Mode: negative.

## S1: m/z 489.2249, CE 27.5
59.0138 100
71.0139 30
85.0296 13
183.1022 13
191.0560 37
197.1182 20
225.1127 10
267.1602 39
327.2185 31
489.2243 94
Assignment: Tentative formulas, best first: C23H38O9P- (90% of fragment height). The first would be C23H39O9P as [M-H]-. Under C23H38O9P-: main product ions: 327.2185 C18H31O5-, 267.1602 C15H23O4-, 225.1127 C12H17O4-, 197.1182 C11H17O3-, 191.0560 C7H11O6-, 183.1022 C10H15O3-, 85.0296 C4H5O2-, 71.0139 C3H3O2-, 59.0138 C2H3O2-.

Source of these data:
Organism listed for the study: Nerium oleander
MS platform: Q Exactive
Project: Reference metabolome of Nerium oleander, several tissues, redundant spectra removed
